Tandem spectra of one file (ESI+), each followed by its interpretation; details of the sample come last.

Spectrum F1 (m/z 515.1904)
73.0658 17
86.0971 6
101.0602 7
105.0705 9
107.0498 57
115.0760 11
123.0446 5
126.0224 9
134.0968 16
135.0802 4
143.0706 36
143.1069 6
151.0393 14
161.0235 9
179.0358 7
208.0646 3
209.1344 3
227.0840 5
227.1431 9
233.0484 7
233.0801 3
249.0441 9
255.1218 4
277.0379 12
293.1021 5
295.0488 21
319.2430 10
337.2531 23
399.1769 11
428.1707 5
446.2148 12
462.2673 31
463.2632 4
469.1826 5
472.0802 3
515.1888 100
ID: By mass alone: 143.1069 C8H15O2+, 134.0968 C9H12N+, 123.0446 C7H7O2+, 115.0760 C6H11O2+, 107.0498 C7H7O+, 105.0705 C8H9+, 101.0602 C5H9O2+, 86.0971 C5H12N+. Eluted at 6.2 min.

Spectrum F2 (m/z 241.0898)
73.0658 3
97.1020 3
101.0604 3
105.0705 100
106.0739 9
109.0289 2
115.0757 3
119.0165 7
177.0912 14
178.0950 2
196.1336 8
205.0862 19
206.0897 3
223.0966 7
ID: By mass alone: 105.0705 C8H9+. Formula candidates: C12H17O3S+ 0.23. Eluted at 6.2 min.

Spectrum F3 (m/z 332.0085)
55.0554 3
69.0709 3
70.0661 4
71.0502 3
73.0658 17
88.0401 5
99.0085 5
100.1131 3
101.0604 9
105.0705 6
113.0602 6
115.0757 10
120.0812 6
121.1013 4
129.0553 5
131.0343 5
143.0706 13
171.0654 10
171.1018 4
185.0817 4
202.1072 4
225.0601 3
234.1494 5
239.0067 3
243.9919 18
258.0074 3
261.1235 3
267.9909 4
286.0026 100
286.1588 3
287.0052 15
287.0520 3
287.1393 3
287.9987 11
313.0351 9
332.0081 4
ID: Ion formula probably C13H12Cl2NO5+. Eluted at 6.2 min.

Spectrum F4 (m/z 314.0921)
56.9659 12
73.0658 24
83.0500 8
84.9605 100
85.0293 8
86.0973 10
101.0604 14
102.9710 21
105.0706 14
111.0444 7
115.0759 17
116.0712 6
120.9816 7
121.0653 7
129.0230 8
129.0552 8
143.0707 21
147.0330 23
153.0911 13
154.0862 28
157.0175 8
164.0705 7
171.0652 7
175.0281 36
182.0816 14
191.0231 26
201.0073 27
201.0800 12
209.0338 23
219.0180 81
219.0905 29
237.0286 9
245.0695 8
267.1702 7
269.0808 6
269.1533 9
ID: By mass alone: 129.0552 C6H9O3+, 121.0653 C8H9O+, 116.0712 C5H10NO2+, 115.0759 C6H11O2+, 111.0444 C6H7O2+, 105.0706 C8H9+, 101.0604 C5H9O2+, 86.0973 C5H12N+, 85.0293 C4H5O2+, 83.0500 C5H7O+. Eluted at 6.2 min.

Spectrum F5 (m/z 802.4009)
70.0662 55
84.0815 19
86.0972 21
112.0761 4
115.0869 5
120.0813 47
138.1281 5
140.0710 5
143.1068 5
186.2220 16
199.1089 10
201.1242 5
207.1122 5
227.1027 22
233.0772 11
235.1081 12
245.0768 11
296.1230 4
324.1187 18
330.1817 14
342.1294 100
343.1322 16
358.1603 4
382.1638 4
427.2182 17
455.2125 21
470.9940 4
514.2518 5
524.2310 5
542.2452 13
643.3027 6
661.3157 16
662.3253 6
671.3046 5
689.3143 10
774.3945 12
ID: By mass alone: 140.0710 C7H10NO2+, 120.0813 C8H10N+, 115.0869 C5H11N2O+, 86.0972 C5H12N+, 84.0815 C5H10N+. Eluted at 6.2 min.

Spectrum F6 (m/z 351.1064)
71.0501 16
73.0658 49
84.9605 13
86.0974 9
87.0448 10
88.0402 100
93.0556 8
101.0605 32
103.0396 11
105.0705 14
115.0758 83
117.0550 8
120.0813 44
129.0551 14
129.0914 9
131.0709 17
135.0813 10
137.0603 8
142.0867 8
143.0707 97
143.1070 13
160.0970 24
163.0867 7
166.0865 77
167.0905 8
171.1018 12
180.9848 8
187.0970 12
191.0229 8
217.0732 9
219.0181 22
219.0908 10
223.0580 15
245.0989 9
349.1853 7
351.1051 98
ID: By mass alone: 143.1070 C8H15O2+, 142.0867 C7H12NO2+, 135.0813 C9H11O+, 131.0709 C6H11O3+, 129.0914 C7H13O2+, 129.0551 C6H9O3+, 120.0813 C8H10N+, 117.0550 C5H9O3+, 115.0758 C6H11O2+, 105.0705 C8H9+, 103.0396 C4H7O3+, 101.0605 C5H9O2+, 93.0556 C3H9O3+, 88.0402 C3H6NO2+, 87.0448 C4H7O2+, 86.0974 C5H12N+. Formula candidates: C11H20N4O7P+ 0.18. Eluted at 6.2 min.

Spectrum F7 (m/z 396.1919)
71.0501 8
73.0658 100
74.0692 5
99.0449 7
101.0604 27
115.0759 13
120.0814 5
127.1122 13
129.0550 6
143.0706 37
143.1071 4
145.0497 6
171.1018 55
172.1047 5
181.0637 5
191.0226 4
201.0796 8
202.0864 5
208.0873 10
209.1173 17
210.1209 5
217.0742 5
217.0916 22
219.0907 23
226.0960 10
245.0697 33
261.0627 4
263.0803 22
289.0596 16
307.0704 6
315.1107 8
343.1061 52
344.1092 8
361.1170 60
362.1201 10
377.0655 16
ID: By mass alone: 129.0550 C6H9O3+, 127.1122 C8H15O+, 120.0814 C8H10N+, 115.0759 C6H11O2+, 101.0604 C5H9O2+, 99.0449 C5H7O2+. Eluted at 6.2 min.

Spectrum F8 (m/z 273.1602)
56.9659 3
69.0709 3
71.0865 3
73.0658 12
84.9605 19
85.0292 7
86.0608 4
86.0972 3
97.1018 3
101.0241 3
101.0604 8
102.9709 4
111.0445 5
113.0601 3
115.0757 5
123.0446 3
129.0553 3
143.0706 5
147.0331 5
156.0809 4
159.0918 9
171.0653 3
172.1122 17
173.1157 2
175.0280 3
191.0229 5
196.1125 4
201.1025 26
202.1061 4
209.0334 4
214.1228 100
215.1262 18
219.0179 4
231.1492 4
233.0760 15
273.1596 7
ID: By mass alone: 172.1122 C12H14N+, 159.0918 C10H11N2+, 101.0604 C5H9O2+, 85.0292 C4H5O2+. Formula candidates: C16H21N2O2+ 0.23. Eluted at 6.2 min.

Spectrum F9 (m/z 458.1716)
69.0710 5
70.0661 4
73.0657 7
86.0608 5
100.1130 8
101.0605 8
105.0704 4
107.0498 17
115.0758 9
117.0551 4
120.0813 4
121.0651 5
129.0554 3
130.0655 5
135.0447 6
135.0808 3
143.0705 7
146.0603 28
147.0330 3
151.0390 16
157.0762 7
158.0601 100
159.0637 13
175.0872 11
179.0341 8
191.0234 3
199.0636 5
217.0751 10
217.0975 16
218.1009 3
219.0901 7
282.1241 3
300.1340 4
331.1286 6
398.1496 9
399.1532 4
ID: By mass alone: 157.0762 C10H9N2+, 130.0655 C9H8N+, 115.0758 C6H11O2+, 107.0498 C7H7O+, 101.0605 C5H9O2+, 100.1130 C6H14N+, 73.0657 C4H9O+. Formula candidates: C26H24N3O5+ 0.11. Eluted at 6.3 min.

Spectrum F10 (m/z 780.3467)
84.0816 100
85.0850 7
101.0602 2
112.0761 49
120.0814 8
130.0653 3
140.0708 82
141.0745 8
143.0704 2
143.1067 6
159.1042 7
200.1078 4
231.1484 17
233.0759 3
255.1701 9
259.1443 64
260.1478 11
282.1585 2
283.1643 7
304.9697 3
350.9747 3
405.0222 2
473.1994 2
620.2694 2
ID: By mass alone: 140.0708 C7H10NO2+, 120.0814 C8H10N+, 112.0761 C6H10NO+, 84.0816 C5H10N+. Eluted at 6.3 min.

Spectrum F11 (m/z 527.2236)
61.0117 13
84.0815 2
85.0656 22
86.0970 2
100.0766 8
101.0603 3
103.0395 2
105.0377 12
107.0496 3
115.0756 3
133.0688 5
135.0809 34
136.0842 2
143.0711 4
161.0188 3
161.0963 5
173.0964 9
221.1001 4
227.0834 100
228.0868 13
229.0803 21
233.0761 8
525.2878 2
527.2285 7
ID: By mass alone: 135.0809 C9H11O+, 100.0766 C5H10NO+, 85.0656 C5H9O+. Eluted at 6.3 min.

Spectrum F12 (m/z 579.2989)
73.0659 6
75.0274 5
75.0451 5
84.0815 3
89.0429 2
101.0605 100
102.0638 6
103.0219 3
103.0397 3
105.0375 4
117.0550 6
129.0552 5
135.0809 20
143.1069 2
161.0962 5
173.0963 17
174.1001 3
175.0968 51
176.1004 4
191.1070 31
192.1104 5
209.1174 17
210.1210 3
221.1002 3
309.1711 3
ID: By mass alone: 135.0809 C9H11O+, 117.0550 C5H9O3+, 101.0605 C5H9O2+. Formula candidates: C31H47O8S+ 0.12. Eluted at 6.3 min.

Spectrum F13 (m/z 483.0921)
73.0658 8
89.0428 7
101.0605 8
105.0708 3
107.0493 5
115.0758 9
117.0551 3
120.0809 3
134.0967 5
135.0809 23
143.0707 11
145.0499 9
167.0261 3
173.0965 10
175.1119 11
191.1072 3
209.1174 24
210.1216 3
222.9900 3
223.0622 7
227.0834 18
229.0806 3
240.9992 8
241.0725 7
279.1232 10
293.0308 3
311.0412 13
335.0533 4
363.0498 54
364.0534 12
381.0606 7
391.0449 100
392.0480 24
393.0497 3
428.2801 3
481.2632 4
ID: By mass alone: 135.0809 C9H11O+, 115.0758 C6H11O2+, 101.0605 C5H9O2+. Eluted at 6.3 min.

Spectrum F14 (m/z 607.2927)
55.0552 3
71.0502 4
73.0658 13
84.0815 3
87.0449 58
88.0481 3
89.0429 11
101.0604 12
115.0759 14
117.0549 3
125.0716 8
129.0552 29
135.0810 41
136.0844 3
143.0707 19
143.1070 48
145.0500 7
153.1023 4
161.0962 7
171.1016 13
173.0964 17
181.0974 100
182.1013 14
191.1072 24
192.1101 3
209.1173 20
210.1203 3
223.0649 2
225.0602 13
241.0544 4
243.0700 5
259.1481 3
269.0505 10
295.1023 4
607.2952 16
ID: By mass alone: 143.1070 C8H15O2+, 135.0810 C9H11O+, 129.0552 C6H9O3+, 125.0716 C6H9N2O+, 115.0759 C6H11O2+, 101.0604 C5H9O2+, 87.0449 C4H7O2+. Formula candidates: C24H43N6O12+ 0.15. Eluted at 6.3 min.

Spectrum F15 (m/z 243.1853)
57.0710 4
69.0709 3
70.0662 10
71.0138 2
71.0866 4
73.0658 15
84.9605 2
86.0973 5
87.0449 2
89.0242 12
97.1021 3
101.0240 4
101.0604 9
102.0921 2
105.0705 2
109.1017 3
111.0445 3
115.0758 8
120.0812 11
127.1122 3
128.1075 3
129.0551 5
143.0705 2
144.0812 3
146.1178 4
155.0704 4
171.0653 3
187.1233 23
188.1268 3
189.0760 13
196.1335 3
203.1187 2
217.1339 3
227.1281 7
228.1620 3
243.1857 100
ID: Mass differences fit C4H8 to 187.1233. By mass alone: 144.0812 C10H10N+, 120.0812 C8H10N+, 109.1017 C8H13+, 105.0705 C8H9+, 97.1021 C7H13+, 86.0973 C5H12N+. Eluted at 6.3 min.

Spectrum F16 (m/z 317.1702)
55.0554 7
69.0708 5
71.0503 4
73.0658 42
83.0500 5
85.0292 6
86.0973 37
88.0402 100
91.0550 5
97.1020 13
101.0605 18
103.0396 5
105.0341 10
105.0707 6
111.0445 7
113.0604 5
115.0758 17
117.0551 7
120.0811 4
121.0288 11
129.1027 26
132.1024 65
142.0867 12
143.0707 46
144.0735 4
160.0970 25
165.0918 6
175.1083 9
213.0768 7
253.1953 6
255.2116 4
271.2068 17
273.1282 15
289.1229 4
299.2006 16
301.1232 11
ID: Ion formula probably C14H25N2O6+. The call may need more than this one scan. Estimated probability 0.65. Eluted at 6.3 min.
Fragment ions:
m/z 55.0554 C4H7+
m/z 69.0708 C5H9+
m/z 71.0503 C4H7O+
m/z 73.0658 C4H9O+
m/z 83.0500 C5H7O+
m/z 85.0292 C4H5O2+
m/z 86.0973 C5H12N+
m/z 88.0402 C3H6NO2+
m/z 91.0550 C7H7+
m/z 97.1020 C7H13+
m/z 101.0605 C5H9O2+
m/z 103.0396 C4H7O3+
m/z 105.0341 C7H5O+
m/z 105.0707 C8H9+
m/z 111.0445 C6H7O2+
m/z 113.0604 C6H9O2+
m/z 115.0758 C6H11O2+
m/z 117.0551 C5H9O3+
m/z 120.0811 C8H10N+
m/z 121.0288 C7H5O2+
m/z 129.1027 C6H13N2O+
m/z 132.1024 C6H14NO2+
m/z 142.0867 C7H12NO2+
m/z 160.0970 C7H14NO3+
m/z 165.0918 C10H13O2+
m/z 175.1083 C7H15N2O3+
m/z 213.0768 C10H13O5+

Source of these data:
Organism or sample type: Fusarium fujikuroi
Instrument: Q Exactive
Medium: high-nitrogen ICI medium (60 mM NH4NO3)
Treatment: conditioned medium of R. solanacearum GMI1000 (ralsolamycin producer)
Material: culture extract
Study: Fusarium
MassIVE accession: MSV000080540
